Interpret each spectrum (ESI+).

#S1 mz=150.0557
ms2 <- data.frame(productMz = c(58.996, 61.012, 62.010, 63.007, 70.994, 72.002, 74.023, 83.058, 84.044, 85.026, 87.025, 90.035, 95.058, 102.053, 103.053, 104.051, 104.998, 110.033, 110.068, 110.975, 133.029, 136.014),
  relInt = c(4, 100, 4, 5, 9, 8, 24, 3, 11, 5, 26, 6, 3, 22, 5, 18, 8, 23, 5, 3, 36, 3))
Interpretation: Best ion formula, uncertain: C8H8NO2+. Possibly formed in the source. Much of the strong signal is not assigned to this ion. Eluted at 0.3 min.

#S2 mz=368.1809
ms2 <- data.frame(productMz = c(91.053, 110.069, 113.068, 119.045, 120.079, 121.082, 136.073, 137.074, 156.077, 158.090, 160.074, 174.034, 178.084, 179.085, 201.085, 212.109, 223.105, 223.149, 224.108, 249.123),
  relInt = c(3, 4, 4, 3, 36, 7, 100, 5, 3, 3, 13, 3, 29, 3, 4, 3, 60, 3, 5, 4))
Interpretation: C17H26N3O6+; most likely C17H25N3O6 as [M+H]+. No structure assigned. Estimated probability 0.94. Eluted at 1.6 min.
Ranked candidates for C17H25N3O6 [M+H]+: Ser-Tyr-Val, CC(C)C(NC(=O)C(Cc1ccc(O)cc1)NC(=O)C(N)CO)C(=O)O, p=46% | Tyr-Ser-Val, CC(C)C(NC(=O)C(CO)NC(=O)C(N)Cc1ccc(O)cc1)C(=O)O, p=30% | not listed, p=24%
Fragment ions: 223.105 = C11H15N2O3+ (C6H11NO3 lost) | 201.085 = C8H13N2O4+ (C9H13NO2 lost) | 178.084 = C10H12NO2+ (C7H14N2O4 lost) | 160.074 = C10H10NO+ | 110.069 = C5H8N3+

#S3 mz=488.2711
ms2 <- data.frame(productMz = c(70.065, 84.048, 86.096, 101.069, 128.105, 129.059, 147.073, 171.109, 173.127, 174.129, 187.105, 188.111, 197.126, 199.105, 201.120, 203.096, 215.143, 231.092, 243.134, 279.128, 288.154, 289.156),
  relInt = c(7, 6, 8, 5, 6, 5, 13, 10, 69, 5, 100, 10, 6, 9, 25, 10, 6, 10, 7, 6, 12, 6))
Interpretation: C21H38N5O8+; most likely C21H37N5O8 as [M+H]+. No structure assigned. Likely class: Polypeptides. Estimated probability 0.85. Eluted at 1.7 min.
Fragment ions: 243.134 = C16H19O2+ | 231.092 = C4H15N4O7+ | 201.120 = C9H17N2O3+ | 199.105 = C9H15N2O3+ | 197.126 = C10H17N2O2+ | 187.105 = C8H15N2O3+ | 173.127 = C8H17N2O2+ | 128.105 = C7H14NO+ | 101.069 = C4H9N2O+ | 86.096 = C5H12N+ | 70.065 = C4H8N+

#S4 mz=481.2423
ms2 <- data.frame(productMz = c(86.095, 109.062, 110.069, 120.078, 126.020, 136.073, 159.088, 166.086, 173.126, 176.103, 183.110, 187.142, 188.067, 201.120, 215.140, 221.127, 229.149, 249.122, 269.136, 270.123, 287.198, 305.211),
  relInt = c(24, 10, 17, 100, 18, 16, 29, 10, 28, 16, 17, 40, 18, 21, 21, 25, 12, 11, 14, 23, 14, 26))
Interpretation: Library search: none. Formula: undetermined. By mass alone: 86.095 C5H12N+. Possible markers: 86.095 (leucine or isoleucine immonium). Eluted at 3.6 min.

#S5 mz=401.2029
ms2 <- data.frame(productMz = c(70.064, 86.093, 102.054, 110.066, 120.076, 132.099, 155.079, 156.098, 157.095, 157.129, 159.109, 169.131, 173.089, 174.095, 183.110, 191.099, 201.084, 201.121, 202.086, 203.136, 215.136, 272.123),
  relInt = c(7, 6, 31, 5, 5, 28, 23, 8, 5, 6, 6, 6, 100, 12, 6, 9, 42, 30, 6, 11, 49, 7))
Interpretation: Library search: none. Formula: undetermined. By mass alone: 102.054 C4H8NO2+, 70.064 C4H8N+. Eluted at 1.5 min.

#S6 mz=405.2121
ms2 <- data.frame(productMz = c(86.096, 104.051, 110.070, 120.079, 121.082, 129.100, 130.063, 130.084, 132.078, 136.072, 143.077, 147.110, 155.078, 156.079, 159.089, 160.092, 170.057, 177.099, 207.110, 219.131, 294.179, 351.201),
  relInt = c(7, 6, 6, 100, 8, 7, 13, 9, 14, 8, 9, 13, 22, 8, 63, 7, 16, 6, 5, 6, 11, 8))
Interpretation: C20H29N4O5+; most likely C20H28N4O5 as [M+H]+. No structure assigned. Estimated probability 0.74. Eluted at 3.6 min.
Fragment ions: 351.201 = C17H27N4O4+ (C3H2O lost) | 294.179 = C15H24N3O3+ (C5H5NO2 lost) | 219.131 = C9H19N2O4+ (C11H10N2O lost) | 207.110 = C11H15N2O2+ (C9H14N2O3 lost) | 177.099 = C10H13N2O+ | 170.057 = C11H8NO+ | 159.089 = C10H11N2+ | 147.110 = C6H15N2O2+ | 132.078 = C9H10N+ | 130.063 = C9H8N+ | 129.100 = C6H13N2O+ | 110.070 = C5H8N3+ | 86.096 = C5H12N+

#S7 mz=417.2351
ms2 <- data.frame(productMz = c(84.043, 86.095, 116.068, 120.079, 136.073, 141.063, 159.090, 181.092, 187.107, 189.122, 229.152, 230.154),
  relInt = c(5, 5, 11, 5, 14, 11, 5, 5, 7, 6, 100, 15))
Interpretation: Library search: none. Formula: undetermined. By mass alone: 116.068 C5H10NO2+. Eluted at 2.1 min.

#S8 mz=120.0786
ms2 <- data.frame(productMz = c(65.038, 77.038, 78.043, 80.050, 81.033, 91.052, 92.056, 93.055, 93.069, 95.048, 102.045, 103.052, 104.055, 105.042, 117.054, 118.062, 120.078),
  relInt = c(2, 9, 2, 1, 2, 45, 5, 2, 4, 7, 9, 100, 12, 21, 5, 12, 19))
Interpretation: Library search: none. Formula: undetermined. Losses from the precursor: NH3 to 103.052. By mass alone: 77.038 C6H5+. Eluted at 0.5 min.

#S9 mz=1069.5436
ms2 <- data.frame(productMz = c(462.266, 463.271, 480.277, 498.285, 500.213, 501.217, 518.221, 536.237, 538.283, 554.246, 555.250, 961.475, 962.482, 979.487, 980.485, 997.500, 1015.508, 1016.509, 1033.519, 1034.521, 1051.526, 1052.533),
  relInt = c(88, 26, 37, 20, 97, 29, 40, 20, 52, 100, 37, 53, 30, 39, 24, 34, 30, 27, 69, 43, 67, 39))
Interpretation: Best ion formula, uncertain: C52H90KN2O14S2+. Another ion of the same compound would help confirm this. Estimated probability 0.77. Eluted at 4.4 min.
Fragment ions: 1051.526 = C52H88KN2O13S2+ (H2O lost) | 1033.519 = C52H86KN2O12S2+ (2 H2O lost) | 1016.509 = C49H87KNO14S2+ (C3H3N lost) | 1015.508 = C52H84KN2O11S2+ (3 H2O lost) | 980.485 = C49H83KNO12S2+ (C3H7NO2 lost)

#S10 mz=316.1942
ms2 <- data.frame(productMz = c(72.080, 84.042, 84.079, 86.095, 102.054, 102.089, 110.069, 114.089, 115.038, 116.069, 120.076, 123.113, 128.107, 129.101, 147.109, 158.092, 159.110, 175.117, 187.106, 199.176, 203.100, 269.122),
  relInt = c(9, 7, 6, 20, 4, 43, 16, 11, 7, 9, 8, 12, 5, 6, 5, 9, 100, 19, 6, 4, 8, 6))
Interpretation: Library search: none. Formula: undetermined. By mass alone: 116.069 C5H10NO2+, 115.038 C5H7O3+, 86.095 C5H12N+, 84.079 C5H10N+, 72.080 C4H10N+. Possible markers: 86.095 (leucine or isoleucine immonium). Eluted at 2.4 min.

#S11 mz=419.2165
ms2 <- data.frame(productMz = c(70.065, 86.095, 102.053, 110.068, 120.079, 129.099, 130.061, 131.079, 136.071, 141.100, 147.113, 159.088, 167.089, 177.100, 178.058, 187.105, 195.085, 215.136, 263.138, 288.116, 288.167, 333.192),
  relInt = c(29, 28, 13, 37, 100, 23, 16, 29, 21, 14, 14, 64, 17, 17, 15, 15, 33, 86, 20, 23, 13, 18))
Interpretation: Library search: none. Formula: undetermined. By mass alone: 102.053 C4H8NO2+, 86.095 C5H12N+, 70.065 C4H8N+. Possible markers: 86.095 (leucine or isoleucine immonium), 70.065 (proline immonium). Eluted at 3.3 min.

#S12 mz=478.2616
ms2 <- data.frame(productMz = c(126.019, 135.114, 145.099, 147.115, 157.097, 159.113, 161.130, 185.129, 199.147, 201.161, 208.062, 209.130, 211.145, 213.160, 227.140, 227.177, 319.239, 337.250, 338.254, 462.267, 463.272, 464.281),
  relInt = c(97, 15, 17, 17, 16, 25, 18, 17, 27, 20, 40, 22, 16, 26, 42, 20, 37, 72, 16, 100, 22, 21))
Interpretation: Composition C26H40NO5S+; not identified further. Likely class: Steroids and steroid derivatives. Estimated probability 0.92. Eluted at 4.3 min.
Fragment ions: 227.177 = C17H23+ | 227.140 = C16H19O+ | 213.160 = C16H21+ | 211.145 = C16H19+ | 209.130 = C16H17+ | 208.062 = C7H14NO4S+ | 201.161 = C15H21+ | 199.147 = C15H19+ | 185.129 = C14H17+ | 161.130 = C12H17+ | 147.115 = C11H15+ | 145.099 = C11H13+ | 126.019 = C2H8NO3S+

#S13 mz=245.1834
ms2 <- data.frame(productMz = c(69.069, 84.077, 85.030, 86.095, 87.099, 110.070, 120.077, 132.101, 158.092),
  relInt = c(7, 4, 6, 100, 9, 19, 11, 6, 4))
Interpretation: Likely H-Ile-Leu-OH, CCC(C)C(N)C(=O)NC(CC(C)C)C(=O)O or a close isomer (C12H24N2O3, [M+H]+). Likely class: Carboxylic acids and derivatives. Estimated probability 0.78. Eluted at 1.8 min.
Ranked candidates for C12H24N2O3 [M+H]+: Leucylleucine, CC(C)CC(N)C(=O)NC(CC(C)C)C(=O)O, p=30% | H-Leu-Ile-OH, CCC(C)C(NC(=O)C(N)CC(C)C)C(=O)O, p=8% | H-Ile-Leu-OH, CCC(C)C(N)C(=O)NC(CC(C)C)C(=O)O, p=6% | Isoleucylisoleucine, CCC(C)C(N)C(=O)NC(C(=O)O)C(C)CC, p=4% | not listed, p=52%
Fragment ions: 132.101 = C6H14NO2+ (C6H11NO lost) | 86.095 = C5H12N+ (C7H13NO3 lost) | 69.069 = C5H9+ (C7H16N2O3 lost)

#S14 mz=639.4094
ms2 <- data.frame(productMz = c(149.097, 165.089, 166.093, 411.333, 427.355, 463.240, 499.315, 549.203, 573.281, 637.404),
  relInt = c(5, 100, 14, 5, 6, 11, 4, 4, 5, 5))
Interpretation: Best ion formula, uncertain: C35H59O10+. Estimated probability 0.72. Eluted at 5.0 min.
Fragment ions: 427.355 = C29H47O2+ | 165.089 = C10H13O2+

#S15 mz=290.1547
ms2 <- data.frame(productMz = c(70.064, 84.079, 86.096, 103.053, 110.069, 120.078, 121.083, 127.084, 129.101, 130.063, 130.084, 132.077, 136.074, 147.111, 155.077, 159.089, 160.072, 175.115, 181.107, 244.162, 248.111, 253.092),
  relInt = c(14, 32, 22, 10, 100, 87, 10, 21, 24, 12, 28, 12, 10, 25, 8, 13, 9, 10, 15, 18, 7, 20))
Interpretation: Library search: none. Formula: undetermined. By mass alone: 130.063 C9H8N+, 103.053 C8H7+, 86.096 C5H12N+, 84.079 C5H10N+, 70.064 C4H8N+. Possible markers: 86.096 (leucine or isoleucine immonium), 84.079 (lysine or pipecolate immonium). Eluted at 2.8 min.

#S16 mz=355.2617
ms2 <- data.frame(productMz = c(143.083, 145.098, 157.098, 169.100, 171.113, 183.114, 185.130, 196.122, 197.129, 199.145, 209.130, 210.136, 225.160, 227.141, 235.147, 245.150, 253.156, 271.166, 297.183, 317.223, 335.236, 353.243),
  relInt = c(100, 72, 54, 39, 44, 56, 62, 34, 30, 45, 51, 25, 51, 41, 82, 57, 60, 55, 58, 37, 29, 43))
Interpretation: Composition C24H35O2+; not identified further. Estimated probability 0.92. Eluted at 4.9 min.
Ranked candidates for C24H38O4 [M+H-2H2O]+: Apocholic acid, CC(CCC(=O)O)C1CCC2=C3CCC4CC(O)CCC4(C)C3CC(O)C21C, p=5% | 3a,7k-chenodeoxy-cholic-acid, CC(CCC(=O)O)C1CCC2C3C(=O)CC4CC(O)CCC4(C)C3CCC12C, p=5% | not listed, p=90%
Fragment ions: 297.183 = C20H25O2+ (C4H10 lost) | 271.166 = C18H23O2+ (C6H12 lost) | 253.156 = C18H21O+ (C6H14O lost) | 245.150 = C16H21O2+ (C8H14 lost) | 227.141 = C16H19O+ (C8H16O lost) | 225.160 = C17H21+ (C7H14O2 lost) | 209.130 = C16H17+ (C8H18O2 lost) | 199.145 = C15H19+ (C9H16O2 lost) | 197.129 = C15H17+ (C9H18O2 lost) | 185.130 = C14H17+ (C10H18O2 lost) | 183.114 = C14H15+ (C10H20O2 lost) | 169.100 = C13H13+ (C11H22O2 lost) | 157.098 = C12H13+ (C12H22O2 lost) | 145.098 = C11H13+

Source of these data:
Sample origin: Mus musculus
Mass spectrometer: impact
Preparation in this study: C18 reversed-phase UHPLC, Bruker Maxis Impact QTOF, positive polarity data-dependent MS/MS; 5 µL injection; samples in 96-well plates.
This injection: method: C18 RP-UHPLC, Bruker Maxis Impact, positive mode LC-MS/MS
